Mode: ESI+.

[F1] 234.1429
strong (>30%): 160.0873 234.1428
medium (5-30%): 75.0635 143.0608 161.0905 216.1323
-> Losses from the precursor: H2O to 216.1323. No confident formula. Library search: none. Elutes at 446 s.

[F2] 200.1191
strong (>30%): 144.0686 [C9H8N2+•] 200.1190 [C12H14N3+ (precursor)]
medium (5-30%): 142.1595
weak (<5%): 100.1128 143.1627 145.0718 183.0923 [C12H11N2+ loss of NH3]
-> [M+H]+ of C12H13N3; best candidate, uncertain: N-(propan-2-ylideneamino)quinolin-2-amine, CC(C)=NNc1ccc2ccccc2n1. Likely class: Quinolines and derivatives. Estimated probability 0.55. Elutes at 436 s.
Candidates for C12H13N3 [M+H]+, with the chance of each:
- N-(propan-2-ylideneamino)quinolin-2-amine, CC(C)=NNc1ccc2ccccc2n1, p=55%
- N-(propan-2-ylideneamino)quinolin-8-amine, CC(C)=NNc1cccc2cccnc12, p=10%
- N-(propan-2-ylideneamino)isoquinolin-1-amine, CC(C)=NNc1nccc2ccccc12, p=3%
- other, p=32%

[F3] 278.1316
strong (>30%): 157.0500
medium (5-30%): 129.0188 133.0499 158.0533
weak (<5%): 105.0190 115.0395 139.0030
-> [M+H]+ of C12H20O7, probably Triethyl citrate, CCOC(=O)CC(O)(CC(=O)OCC)C(=O)OCC. What was isolated is the M+1 isotope of that ion. Estimated probability 0.79. Elutes at 445 s.

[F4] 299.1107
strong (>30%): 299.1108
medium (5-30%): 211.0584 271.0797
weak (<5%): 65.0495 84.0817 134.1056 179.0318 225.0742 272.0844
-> Losses from the precursor: C2H4 to 271.0797. No confident formula. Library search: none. Elutes at 458 s.

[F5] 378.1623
strong (>30%): 332.1570 [C21H19FN3+ loss of CH2O2] 378.1624 [C22H21FN3O2+ (precursor)]
medium (5-30%): 333.1599
weak (<5%): 278.1100 [C17H13FN3+ loss of C5H8O2]
-> Ion formula probably C22H21FN3O2+. Estimated probability 0.60. Elutes at 477 s.

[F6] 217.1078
strong (>30%): 111.0447 [C6H7O2+ loss of C4H10O3] 155.0706 [C8H11O3+ loss of C2H6O2] 173.0813 [C8H13O4+ loss of C2H4O] 217.1077 [C10H17O5+ (precursor)]
medium (5-30%): 83.0501 [C5H7O+ loss of C5H10O4] 89.0605 [C4H9O2+ loss of C6H8O3] 101.0604 [C5H9O2+ loss of C5H8O3] 129.0551 [C6H9O3+ loss of C4H8O2] 174.0847 199.0969 [C10H15O4+ loss of H2O]
-> [M+H]+ of C10H16O5; best candidate, uncertain: Lactone G (AA-DEG), O=C1CCCCC(=O)OCCOCCO1. Estimated probability 0.63. Elutes at 452 s.
Candidates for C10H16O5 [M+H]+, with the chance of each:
- Lactone G (AA-DEG), O=C1CCCCC(=O)OCCOCCO1, p=63%
- other, p=37%

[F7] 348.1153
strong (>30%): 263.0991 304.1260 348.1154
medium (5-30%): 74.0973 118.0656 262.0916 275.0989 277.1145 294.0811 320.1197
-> Losses from the precursor: CO to 320.1197, CO2 to 304.1260. By mass alone: 118.0656 C8H8N+. Formula candidates: C21H19NO2P+ (score 0.59, explains 63%). The first would be C21H18NO2P as [M+H]+. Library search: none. Elutes at 443 s.

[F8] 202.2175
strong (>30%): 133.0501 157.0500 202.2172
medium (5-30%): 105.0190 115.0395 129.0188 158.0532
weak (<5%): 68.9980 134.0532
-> Ion formula probably C12H28NO+. This spectrum alone may not be enough to confirm it. Some main peaks are unassigned, so the spectrum may be mixed. Elutes at 430 s.

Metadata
Organism or sample type: Homo sapiens
Mass spectrometer: Q Exactive
Material: cultured cells
Project: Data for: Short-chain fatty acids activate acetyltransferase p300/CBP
